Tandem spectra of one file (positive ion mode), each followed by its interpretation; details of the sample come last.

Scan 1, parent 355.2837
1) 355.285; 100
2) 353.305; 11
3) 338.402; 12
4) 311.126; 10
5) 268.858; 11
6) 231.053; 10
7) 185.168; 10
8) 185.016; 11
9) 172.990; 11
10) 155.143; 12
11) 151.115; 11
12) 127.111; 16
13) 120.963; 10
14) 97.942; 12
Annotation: Tentative composition C21H39O4+. Possibly formed in the source. RT 8.7 min.

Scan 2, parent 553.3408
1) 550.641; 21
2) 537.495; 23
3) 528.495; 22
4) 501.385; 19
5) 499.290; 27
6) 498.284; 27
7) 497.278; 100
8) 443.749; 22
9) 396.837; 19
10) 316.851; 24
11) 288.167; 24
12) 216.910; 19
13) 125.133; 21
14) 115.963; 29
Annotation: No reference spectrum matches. Formula: undetermined. Precursor loses C4H8 to 497.278. Fragments with one fitting formula: 125.133 C9H17+. RT 9.5 min.

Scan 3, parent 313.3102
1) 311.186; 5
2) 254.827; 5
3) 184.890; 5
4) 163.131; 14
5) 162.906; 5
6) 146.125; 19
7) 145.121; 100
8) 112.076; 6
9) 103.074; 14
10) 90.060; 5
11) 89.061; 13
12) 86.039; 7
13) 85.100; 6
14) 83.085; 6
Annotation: Ion C20H41O2+, likely [M+H]+ of C20H40O2; structure open. Confidence 0.78. RT 9.6 min.
Ranked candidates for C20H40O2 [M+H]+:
- dodecyl octanoate, CCCCCCCCCCCCOC(=O)CCCCCCC: 0.28
- ethyl stearate, CCCCCCCCCCCCCCCCCC(=O)OCC: 0.08
- other: 0.64
Fragment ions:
- 145.121 C8H17O2+
- 85.100 C6H13+
- 83.085 C6H11+

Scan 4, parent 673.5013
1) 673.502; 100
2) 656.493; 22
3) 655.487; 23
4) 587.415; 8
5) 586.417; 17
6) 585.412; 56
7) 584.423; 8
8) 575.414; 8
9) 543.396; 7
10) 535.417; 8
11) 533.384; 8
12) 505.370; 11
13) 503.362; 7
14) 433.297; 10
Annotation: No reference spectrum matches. Formula: undetermined. Precursor loses H2O to 655.487. RT 9.7 min.

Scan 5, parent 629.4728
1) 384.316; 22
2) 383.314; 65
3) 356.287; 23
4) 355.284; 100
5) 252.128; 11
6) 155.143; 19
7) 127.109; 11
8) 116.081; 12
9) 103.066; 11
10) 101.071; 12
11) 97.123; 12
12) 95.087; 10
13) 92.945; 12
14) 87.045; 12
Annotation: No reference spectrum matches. Formula: undetermined. Fragments with one fitting formula: 116.081 C4H10N3O+, 101.071 C4H9N2O+, 95.087 C7H11+, 87.045 C4H7O2+. RT 8.8 min.

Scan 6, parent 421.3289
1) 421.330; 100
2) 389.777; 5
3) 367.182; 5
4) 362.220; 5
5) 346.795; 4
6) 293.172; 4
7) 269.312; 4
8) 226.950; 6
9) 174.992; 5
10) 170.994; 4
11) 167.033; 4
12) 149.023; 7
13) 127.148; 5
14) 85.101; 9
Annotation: Tentative composition C24H46NaO4+. Another ion of the same compound would help confirm this. RT 9.1 min.

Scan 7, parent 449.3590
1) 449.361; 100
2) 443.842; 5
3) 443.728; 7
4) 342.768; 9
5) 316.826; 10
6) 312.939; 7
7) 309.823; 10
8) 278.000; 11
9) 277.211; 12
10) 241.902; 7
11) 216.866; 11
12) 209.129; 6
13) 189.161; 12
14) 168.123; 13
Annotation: Tentative composition C26H50NaO4+. Another ion of the same compound would help confirm this. RT 9.7 min.

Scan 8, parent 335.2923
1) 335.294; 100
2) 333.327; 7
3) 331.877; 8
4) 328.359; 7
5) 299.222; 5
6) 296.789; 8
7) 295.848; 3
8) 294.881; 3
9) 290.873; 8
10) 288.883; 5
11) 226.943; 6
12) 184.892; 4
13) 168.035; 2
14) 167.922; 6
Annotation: Tentative composition C20H40NaO2+. Another ion of the same compound would help confirm this. RT 9.6 min.

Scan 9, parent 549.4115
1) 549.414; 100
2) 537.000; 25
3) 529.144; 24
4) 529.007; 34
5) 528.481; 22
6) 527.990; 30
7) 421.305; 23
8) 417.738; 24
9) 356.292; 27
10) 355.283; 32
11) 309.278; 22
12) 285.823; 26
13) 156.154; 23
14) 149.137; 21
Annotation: Ion formula C31H58NaO6+; adduct and structure open. Another ion of the same compound would help confirm this. Much of the strong signal is not assigned to this ion. RT 8.6 min.

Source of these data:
Source given for the study: Homo sapiens
Acquired on: maXis
Method: UPLC-Q-TOF maXis positive mode
Material: personal beauty product
Project: Personal Beauty products used during T0 and T7-T9
MassIVE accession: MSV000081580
